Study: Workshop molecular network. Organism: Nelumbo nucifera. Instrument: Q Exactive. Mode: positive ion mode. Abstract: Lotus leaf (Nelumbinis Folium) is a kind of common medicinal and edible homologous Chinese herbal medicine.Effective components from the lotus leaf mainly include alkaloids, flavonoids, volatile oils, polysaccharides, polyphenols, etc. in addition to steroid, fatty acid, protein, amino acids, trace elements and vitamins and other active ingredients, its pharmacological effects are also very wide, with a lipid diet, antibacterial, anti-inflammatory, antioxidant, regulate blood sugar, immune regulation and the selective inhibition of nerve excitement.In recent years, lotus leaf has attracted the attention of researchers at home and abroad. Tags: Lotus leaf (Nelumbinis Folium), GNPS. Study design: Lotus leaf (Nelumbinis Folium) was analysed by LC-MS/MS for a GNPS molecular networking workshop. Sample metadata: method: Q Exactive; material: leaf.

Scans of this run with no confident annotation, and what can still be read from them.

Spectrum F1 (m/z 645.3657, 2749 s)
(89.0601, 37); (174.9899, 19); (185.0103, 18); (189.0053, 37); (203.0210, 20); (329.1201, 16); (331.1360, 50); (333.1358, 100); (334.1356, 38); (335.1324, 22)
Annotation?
Small ions: 89.0601 C4H9O2+. Often a marker: 89.0601 (polyethylene glycol unit); isomers are possible. No confident formula. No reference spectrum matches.

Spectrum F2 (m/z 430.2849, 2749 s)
(212.1178, 70) [C13H14N3+]; (213.1211, 10); (219.1739, 100) [C15H23O+]; (220.1772, 16); (428.2687, 5); (430.2833, 5) [C28H36N3O+ (precursor)]
Best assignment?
Tentative composition C28H36N3O+. Confidence 0.63.
Structure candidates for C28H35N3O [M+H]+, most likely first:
  CC(C)(C)c1cc(CNC(=Nc2ccccc2)Nc2ccccc2)cc(C(C)(C)C)c1O (in silico) (0.13)
  not listed (0.87)

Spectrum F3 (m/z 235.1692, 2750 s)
(57.0706, 16) [C4H9+ loss of C11H14O2]; (69.0705, 2) [C5H9+ loss of C10H14O2]; (81.0703, 3) [C6H9+ loss of C9H14O2]; (93.0702, 4) [C7H9+ loss of C8H14O2]; (95.0858, 3) [C7H11+ loss of C8H12O2]; (107.0857, 4) [C8H11+ loss of C7H12O2]; (121.1012, 5) [C9H13+ loss of C6H10O2]; (179.1063, 23) [C11H15O2+ loss of C4H8]; (180.1104, 3); (235.1687, 100) [C15H23O2+ (precursor)]
Annotation?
Tentative composition C15H23O2+. Another ion of the same compound would help confirm this. Confidence 0.73.

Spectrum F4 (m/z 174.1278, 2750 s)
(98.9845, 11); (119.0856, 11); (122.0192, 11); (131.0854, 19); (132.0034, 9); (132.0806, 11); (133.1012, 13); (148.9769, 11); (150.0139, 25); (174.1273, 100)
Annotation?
Tentative composition C12H16N+. The call may need more than this one scan.

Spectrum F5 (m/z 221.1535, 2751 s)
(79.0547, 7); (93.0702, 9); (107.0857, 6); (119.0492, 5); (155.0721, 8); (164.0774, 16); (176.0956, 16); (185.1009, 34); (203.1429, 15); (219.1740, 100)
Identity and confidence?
Tentative composition C14H21O2+. Some main peaks are unassigned, so the spectrum may be mixed.

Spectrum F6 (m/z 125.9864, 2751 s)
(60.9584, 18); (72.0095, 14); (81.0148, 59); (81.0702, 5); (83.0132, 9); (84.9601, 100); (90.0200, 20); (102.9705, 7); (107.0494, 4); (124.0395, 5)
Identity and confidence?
No confident formula. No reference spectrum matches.

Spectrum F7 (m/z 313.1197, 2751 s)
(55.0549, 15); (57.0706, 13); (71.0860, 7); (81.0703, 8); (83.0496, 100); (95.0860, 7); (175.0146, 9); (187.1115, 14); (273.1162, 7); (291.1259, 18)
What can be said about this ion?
Small ions: 95.0860 C7H11+, 83.0496 C5H7O+, 81.0703 C6H9+, 71.0860 C5H11+. Tentative formulas, best first: C15H22O5P+ (60% of fragment height). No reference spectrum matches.

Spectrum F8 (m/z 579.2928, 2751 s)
(67.0548, 17) [C5H7+]; (81.0703, 28) [C6H9+]; (95.0858, 32) [C7H11+]; (98.9844, 27) [H4O4P+]; (109.1014, 18) [C8H13+]; (123.1166, 11) [C9H15+]; (155.0101, 100) [C3H8O5P+]; (212.1178, 23); (219.1740, 15) [C15H23O+]; (337.2734, 22) [C21H37O3+]
Annotation?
Tentative composition C27H48O11P+. Confidence 0.81.

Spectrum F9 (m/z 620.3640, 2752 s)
(67.0548, 18) [C5H7+]; (69.0340, 20) [C4H5O+]; (81.0703, 29) [C6H9+]; (95.0859, 27) [C7H11+]; (97.0287, 23) [C5H5O2+]; (99.0443, 56) [C5H7O2+]; (109.0286, 31) [C6H5O2+]; (109.1013, 17) [C8H13+]; (121.1011, 15) [C9H13+]; (127.0390, 100) [C6H7O3+]
What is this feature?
Tentatively CCC=CCC=CCC=CCCCCCCCC(=O)OCC1OC(CO)(OC2OC(CO)C(O)C(O)C2O)C(O)C1O or a related isomer (C30H50O12, [M+NH4]+). Confidence 0.51.
Structure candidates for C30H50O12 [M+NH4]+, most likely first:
  CCC=CCC=CCC=CCCCCCCCC(=O)OCC1OC(CO)(OC2OC(CO)C(O)C(O)C2O)C(O)C1O (0.07)
  CCC=CCC=CCC=CCCCCCCCC(=O)OCC1OC(OC2(CO)OC(CO)C(O)C2O)C(O)C(O)C1O (0.07)
  CCC=CCC=CCC=CCCCCCCCC(=O)OCC1(OC2OC(CO)C(O)C(O)C2O)OC(CO)C(O)C1O (0.07)
  not listed (0.79)

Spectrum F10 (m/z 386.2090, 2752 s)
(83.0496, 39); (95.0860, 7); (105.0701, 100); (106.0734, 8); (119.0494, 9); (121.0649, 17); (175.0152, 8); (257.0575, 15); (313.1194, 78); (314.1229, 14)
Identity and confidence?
Tentative formulas, best first: C19H33NO5P+ (78% of fragment height). Under C19H33NO5P+: fragments: 313.1194 C15H22O5P+, 257.0575 C11H14O5P+, 175.0152 C6H8O4P+, 121.0649 C8H9O+, 119.0494 C8H7O+, 105.0701 C8H9+, 95.0860 C7H11+, 83.0496 C5H7O+. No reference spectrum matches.

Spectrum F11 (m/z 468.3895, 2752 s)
(57.0706, 15) [C4H9+]; (71.0862, 17) [C5H11+]; (85.1016, 16) [C6H13+]; (89.0601, 100); (100.1124, 14); (133.0858, 43); (177.1117, 9); (219.1736, 16) [C15H23O+]; (333.1727, 7); (341.1299, 6)
Best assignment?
Tentatively Hexaethylene glycol monododecyl ether, CCCCCCCCCCCCOCCOCCOCCOCCOCCOCCO or a related isomer (C24H50O7, [M+NH4]+). Confidence 0.52.
Structure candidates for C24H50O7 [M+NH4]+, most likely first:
  Hexaethylene glycol monododecyl ether, CCCCCCCCCCCCOCCOCCOCCOCCOCCOCCO (0.33)
  not listed (0.67)

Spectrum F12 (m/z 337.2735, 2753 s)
(57.0706, 35) [C4H9+]; (67.0549, 100) [C5H7+]; (69.0705, 42) [C5H9+]; (81.0704, 56) [C6H9+]; (83.0861, 33) [C6H11+]; (88.0220, 36); (89.0602, 36); (95.0859, 63) [C7H11+]; (109.1014, 40) [C8H13+]; (119.0492, 73) [C8H7O+]
What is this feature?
Probably MG 18:2, C21H38O4, as [M+H-H2O]+. Confidence 0.87.

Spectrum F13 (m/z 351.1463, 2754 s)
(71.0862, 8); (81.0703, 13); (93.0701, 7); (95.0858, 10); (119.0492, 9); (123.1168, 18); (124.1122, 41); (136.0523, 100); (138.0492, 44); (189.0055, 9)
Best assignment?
Small ions: 124.1122 C8H14N+, 123.1168 C9H15+, 95.0858 C7H11+, 93.0701 C7H9+, 81.0703 C6H9+. No confident formula. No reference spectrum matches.

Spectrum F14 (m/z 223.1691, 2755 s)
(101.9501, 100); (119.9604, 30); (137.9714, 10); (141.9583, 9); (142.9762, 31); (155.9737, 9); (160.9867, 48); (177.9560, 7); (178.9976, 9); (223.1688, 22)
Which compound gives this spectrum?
Tentative composition C14H23O2+. The call may need more than this one scan. Some main peaks are unassigned, so the spectrum may be mixed.

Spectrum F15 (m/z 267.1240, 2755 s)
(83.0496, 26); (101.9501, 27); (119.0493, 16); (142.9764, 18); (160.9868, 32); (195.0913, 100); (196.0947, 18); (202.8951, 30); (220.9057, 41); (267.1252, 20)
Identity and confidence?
Small ions: 83.0496 C5H7O+. No confident formula. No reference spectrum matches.

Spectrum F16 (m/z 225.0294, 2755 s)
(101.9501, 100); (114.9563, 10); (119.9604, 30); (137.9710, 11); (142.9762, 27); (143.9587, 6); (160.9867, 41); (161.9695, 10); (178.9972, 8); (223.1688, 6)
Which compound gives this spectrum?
Likely inorganic or metal-containing ion. Confidence 0.80.

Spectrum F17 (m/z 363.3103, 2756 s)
(57.0706, 37) [C4H9+]; (71.0861, 36) [C5H11+]; (74.0970, 30); (83.0494, 15) [C5H7O+]; (85.1015, 16) [C6H13+]; (89.0601, 100); (109.1013, 15) [C8H13+]; (133.0859, 21); (165.1272, 17) [C11H17O+ loss of C9H26O4]; (337.1944, 14)
Identity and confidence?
Tentatively 3,6,9,12-Tetraoxatetracosan-1-ol, CCCCCCCCCCCCOCCOCCOCCOCCO or a related isomer (C20H42O5, [M+H]+). Likely class: Organooxygen compounds. Confidence 0.58.
Structure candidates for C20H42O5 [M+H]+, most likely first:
  3,6,9,12-Tetraoxatetracosan-1-ol, CCCCCCCCCCCCOCCOCCOCCOCCO (0.31)
  not listed (0.69)

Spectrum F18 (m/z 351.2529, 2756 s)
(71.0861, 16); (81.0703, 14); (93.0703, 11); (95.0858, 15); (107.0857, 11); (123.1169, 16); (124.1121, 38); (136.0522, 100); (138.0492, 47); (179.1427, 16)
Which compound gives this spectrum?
Small ions: 124.1121 C8H14N+, 123.1169 C9H15+, 107.0857 C8H11+, 95.0858 C7H11+, 93.0703 C7H9+, 81.0703 C6H9+. No confident formula. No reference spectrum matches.

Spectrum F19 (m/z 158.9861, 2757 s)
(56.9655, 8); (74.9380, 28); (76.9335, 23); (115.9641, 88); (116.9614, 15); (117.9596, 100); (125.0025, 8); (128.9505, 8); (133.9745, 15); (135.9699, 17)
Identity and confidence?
Likely inorganic or metal-containing ion. Confidence 0.80.

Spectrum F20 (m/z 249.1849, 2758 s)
(57.0706, 24) [C4H9+ loss of C12H16O2]; (84.9602, 18); (98.9845, 90); (105.0701, 20) [C8H9+ loss of C8H16O2]; (119.0493, 38) [C8H7O+ loss of C8H18O]; (161.0959, 73) [C11H13O+ loss of C5H12O]; (163.0277, 22); (193.1220, 46) [C12H17O2+ loss of C4H8]; (209.1525, 18); (249.1844, 100) [C16H25O2+ (precursor)]
Annotation?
Likely formula C16H24O2 ([M+H]+, ion C16H25O2+). Confidence 0.77.

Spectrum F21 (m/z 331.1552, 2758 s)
(84.9600, 13); (94.0655, 22) [C6H8N+]; (98.9845, 100); (119.0605, 32) [C7H7N2+]; (137.0706, 11) [C7H9N2O+ loss of C13H10N2]; (195.0916, 17) [C13H11N2+ loss of C7H8N2O]; (212.1179, 84) [C13H14N3+ loss of C7H5NO]; (213.1208, 14); (238.0972, 16) [C14H12N3O+ loss of C6H7N]; (276.1588, 29)
Annotation?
Tentative composition C20H19N4O+. Confidence 0.69.
Structure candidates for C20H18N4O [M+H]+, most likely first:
  1-(N,N'-diphenylcarbamimidoyl)-3-phenylurea, O=C(NC(=Nc1ccccc1)Nc1ccccc1)Nc1ccccc1 (0.33)
  not listed (0.67)

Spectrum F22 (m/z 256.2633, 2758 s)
(57.0706, 96) [C4H9+ loss of C12H25NO]; (69.0705, 32) [C5H9+ loss of C11H25NO]; (81.0703, 30) [C6H9+ loss of C10H25NO]; (83.0860, 25) [C6H11+ loss of C10H23NO]; (95.0860, 26) [C7H11+ loss of C9H23NO]; (109.1014, 27) [C8H13+ loss of C8H21NO]; (130.1588, 26) [C8H20N+ loss of C8H14O]; (195.0916, 72); (211.0272, 27); (256.2629, 100) [C16H34NO+ (precursor)]
Identity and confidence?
Tentative composition C16H34NO+. Confidence 0.84.

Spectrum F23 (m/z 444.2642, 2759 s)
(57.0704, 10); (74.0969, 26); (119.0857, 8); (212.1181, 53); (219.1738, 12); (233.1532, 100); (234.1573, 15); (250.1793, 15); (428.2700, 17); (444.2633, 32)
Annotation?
Small ions: 119.0857 C9H11+, 74.0969 C4H12N+, 57.0704 C4H9+. No confident formula. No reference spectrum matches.

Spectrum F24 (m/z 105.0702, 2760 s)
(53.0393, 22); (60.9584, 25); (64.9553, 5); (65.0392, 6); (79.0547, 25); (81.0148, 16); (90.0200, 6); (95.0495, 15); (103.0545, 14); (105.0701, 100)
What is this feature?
The ion is C8H9+.

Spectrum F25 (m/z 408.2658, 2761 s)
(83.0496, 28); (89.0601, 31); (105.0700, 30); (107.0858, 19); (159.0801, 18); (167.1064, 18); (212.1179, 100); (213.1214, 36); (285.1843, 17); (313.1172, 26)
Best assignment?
Small ions: 159.0801 C11H11O+, 107.0858 C8H11+, 105.0700 C8H9+, 89.0601 C4H9O2+, 83.0496 C5H7O+. Often a marker: 89.0601 (polyethylene glycol unit); isomers are possible. No confident formula. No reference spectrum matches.

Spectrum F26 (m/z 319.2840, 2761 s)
(57.0706, 44) [C4H9+]; (60.0450, 16); (71.0862, 31) [C5H11+]; (81.0702, 16) [C6H9+]; (85.1015, 19) [C6H13+]; (89.0601, 100); (95.0857, 18) [C7H11+]; (215.9267, 14); (219.1735, 26); (297.0785, 14)
Annotation?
Likely Triethylene Glycol Monododecyl Ether, CCCCCCCCCCCCOCCOCCOCCO or a close isomer (C18H38O4, [M+H]+). Likely class: Organooxygen compounds. Confidence 0.85.
Structure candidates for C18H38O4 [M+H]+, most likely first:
  Triethylene Glycol Monododecyl Ether, CCCCCCCCCCCCOCCOCCOCCO (0.37)
  not listed (0.63)

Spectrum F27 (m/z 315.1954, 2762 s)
(57.0706, 23) [C4H9+]; (81.0702, 15) [C6H9+]; (84.9601, 38); (95.0856, 15) [C7H11+]; (175.0159, 19); (187.1116, 100) [C13H15O+ loss of C7H12O2]; (188.1147, 20); (253.0745, 16); (259.1087, 31); (267.9290, 23)
Identity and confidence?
Tentatively CC(C)c1ccc2c(c1)C(=O)CC1C(C)(C(=O)O)CCCC21C or a related isomer (C20H26O3, [M+H]+). Confidence 0.58.
Structure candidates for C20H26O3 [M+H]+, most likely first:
  CC(C)c1ccc2c(c1)C(=O)CC1C(C)(C(=O)O)CCCC21C (0.21)
  not listed (0.79)

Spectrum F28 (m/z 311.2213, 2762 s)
(57.0706, 20) [C4H9+]; (71.0862, 21) [C5H11+]; (72.0450, 26); (81.0703, 20) [C6H9+]; (83.0496, 34) [C5H7O+]; (83.0861, 20) [C6H11+]; (99.0807, 18) [C6H11O+]; (254.1199, 25); (293.2109, 100) [C18H29O3+ loss of H2O]; (294.2143, 20)
Which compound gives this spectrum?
Likely formula C18H30O4 ([M+H]+, ion C18H31O4+). Confidence 0.84.

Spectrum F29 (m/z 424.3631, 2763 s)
(57.0706, 20) [C4H9+]; (71.0861, 19) [C5H11+]; (81.0703, 10) [C6H9+]; (85.1016, 13) [C6H13+]; (89.0601, 100); (95.0857, 10) [C7H11+]; (109.1016, 7) [C8H13+]; (119.0853, 6) [C9H11+]; (133.0859, 47); (239.1486, 6) [C10H23O6+ loss of C12H27N]
Best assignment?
Likely Laureth-5, CCCCCCCCCCCCOCCOCCOCCOCCOCCO or a close isomer (C22H46O6, [M+NH4]+). Likely class: Organooxygen compounds. Confidence 0.88.
Structure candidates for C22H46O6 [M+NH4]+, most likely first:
  Laureth-5, CCCCCCCCCCCCOCCOCCOCCOCCOCCO (0.33)
  CCCCCC(C)CCCCCOCCOCCOCCOCCOCCO (0.07)
  CCCCCCCCC(C)CCOCCOCCOCCOCCOCCO (0.06)
  CCCCCCC(C)CCCCOCCOCCOCCOCCOCCO (0.03)
  not listed (0.51)

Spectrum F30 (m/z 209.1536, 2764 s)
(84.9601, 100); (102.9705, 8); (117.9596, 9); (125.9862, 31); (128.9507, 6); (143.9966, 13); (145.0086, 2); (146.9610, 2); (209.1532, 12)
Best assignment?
Tentative composition C13H21O2+. The call may need more than this one scan. Some main peaks are unassigned, so the spectrum may be mixed.

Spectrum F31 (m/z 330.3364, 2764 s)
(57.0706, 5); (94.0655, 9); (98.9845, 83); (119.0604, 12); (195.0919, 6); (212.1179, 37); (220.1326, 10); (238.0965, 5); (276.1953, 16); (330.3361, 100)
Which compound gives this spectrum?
Tentative composition C20H44NO2+. Another ion of the same compound would help confirm this. Some main peaks are unassigned, so the spectrum may be mixed.

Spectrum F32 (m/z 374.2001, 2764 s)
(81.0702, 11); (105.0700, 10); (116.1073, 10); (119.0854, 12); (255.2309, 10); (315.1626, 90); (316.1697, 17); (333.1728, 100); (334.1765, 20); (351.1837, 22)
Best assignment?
Small ions: 119.0854 C9H11+, 116.1073 C6H14NO+, 105.0700 C8H9+, 81.0702 C6H9+. Tentative formulas, best first: C18H32NO5S+ (77% of fragment height). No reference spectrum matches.

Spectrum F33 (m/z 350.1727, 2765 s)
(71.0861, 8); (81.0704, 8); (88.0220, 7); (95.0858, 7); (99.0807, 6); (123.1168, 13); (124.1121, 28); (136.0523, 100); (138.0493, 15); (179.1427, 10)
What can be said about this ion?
Small ions: 124.1121 C8H14N+, 123.1168 C9H15+, 99.0807 C6H11O+, 95.0858 C7H11+, 81.0704 C6H9+, 71.0861 C5H11+. No confident formula. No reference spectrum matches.

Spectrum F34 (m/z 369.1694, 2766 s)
(83.0496, 20) [C5H7O+]; (105.0701, 100) [C8H9+]; (106.0734, 8); (109.1013, 7) [C8H13+]; (119.0493, 7) [C8H7O+]; (121.0648, 20) [C8H9O+]; (147.1166, 11) [C11H15+]; (161.1322, 8) [C12H17+]; (175.0152, 7); (315.1349, 11)
What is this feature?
Tentative composition C22H25O5+. Confidence 0.70.
